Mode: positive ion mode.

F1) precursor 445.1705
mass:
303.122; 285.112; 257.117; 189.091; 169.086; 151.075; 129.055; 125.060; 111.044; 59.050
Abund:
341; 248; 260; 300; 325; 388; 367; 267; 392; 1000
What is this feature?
By mass alone: 129.055 C6H9O3+, 125.060 C7H9O2+, 111.044 C6H7O2+. RT = 1.5 min

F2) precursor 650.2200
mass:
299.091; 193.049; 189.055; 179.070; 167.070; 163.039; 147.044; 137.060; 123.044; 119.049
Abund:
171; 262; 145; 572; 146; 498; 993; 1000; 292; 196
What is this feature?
By mass alone: 123.044 C7H7O2+. RT = 1.5 min

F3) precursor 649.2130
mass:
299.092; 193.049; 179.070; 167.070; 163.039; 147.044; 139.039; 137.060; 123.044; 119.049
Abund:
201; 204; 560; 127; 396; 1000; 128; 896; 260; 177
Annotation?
By mass alone: 139.039 C7H7O3+, 123.044 C7H7O2+. RT = 1.5 min

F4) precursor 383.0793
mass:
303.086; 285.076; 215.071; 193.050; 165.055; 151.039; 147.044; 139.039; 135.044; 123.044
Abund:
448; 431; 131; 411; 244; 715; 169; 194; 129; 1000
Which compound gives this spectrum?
By mass alone: 139.039 C7H7O3+, 123.044 C7H7O2+. RT = 1.5 min

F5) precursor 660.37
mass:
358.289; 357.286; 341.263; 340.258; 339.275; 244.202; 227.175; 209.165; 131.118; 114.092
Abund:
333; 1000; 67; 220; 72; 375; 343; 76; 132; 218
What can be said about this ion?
By mass alone: 131.118 C6H15N2O+, 114.092 C6H12NO+. RT = 1.7 min

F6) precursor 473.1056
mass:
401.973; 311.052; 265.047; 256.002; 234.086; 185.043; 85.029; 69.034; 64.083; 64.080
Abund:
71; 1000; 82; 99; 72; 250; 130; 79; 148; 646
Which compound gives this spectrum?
By mass alone: 85.029 C4H5O2+, 69.034 C4H5O+. RT = 1.6 min

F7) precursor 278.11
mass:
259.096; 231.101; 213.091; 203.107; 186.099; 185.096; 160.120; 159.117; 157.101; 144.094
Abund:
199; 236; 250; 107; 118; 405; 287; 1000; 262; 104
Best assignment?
C15H17O5+; most likely C15H16O5 as [M+H]+. No structure assigned. What was isolated is the M+1 isotope of that ion. RT = 1.6 min

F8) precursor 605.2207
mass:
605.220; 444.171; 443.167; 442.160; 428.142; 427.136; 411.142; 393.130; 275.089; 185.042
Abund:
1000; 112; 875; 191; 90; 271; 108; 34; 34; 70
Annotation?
Unknown. RT = 1.6 min

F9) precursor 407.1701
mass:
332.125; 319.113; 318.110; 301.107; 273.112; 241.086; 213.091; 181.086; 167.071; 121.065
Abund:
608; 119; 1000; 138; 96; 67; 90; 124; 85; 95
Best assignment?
By mass alone: 167.071 C9H11O3+, 121.065 C8H9O+. RT = 1.5 min

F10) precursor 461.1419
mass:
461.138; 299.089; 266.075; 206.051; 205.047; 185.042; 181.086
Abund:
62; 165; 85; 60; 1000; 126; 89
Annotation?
No confident match or formula. RT = 1.6 min

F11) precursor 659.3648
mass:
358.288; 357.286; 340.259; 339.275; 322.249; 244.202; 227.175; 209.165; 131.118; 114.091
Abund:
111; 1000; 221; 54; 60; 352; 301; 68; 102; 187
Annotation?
By mass alone: 131.118 C6H15N2O+, 114.091 C6H12NO+. RT = 1.6 min

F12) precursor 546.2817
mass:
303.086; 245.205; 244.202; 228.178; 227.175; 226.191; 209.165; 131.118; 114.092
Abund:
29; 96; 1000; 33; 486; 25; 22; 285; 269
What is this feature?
By mass alone: 131.118 C6H15N2O+, 114.092 C6H12NO+. RT = 1.5 min

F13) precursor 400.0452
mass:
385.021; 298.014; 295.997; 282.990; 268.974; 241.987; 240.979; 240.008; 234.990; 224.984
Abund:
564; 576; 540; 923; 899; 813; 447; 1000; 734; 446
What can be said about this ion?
Reads as metal adduct ion. RT = 1.5 min

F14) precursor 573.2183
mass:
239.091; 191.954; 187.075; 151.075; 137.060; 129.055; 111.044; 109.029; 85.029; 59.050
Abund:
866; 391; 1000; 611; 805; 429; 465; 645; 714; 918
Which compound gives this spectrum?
By mass alone: 129.055 C6H9O3+, 111.044 C6H7O2+, 109.029 C6H5O2+, 85.029 C4H5O2+. RT = 1.7 min

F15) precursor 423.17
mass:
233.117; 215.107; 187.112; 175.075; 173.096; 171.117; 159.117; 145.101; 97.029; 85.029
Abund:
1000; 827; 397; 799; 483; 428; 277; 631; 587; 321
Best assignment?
By mass alone: 171.117 C13H15+, 159.117 C12H15+, 145.101 C11H13+, 97.029 C5H5O2+, 85.029 C4H5O2+. RT = 1.6 min

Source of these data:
Sample origin: Euphorbiaceae
Instrument: Q-Exactive Plus
Preparation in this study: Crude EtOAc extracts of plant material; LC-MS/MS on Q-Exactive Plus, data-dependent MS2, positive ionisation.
Material: plant crude extract
Method: Q-Exactive Plus, ddMS2, positive mode
Setting: New Caledonia
Extract: ethyl acetate
Project: New Caledonian Euphorbiaceae part2
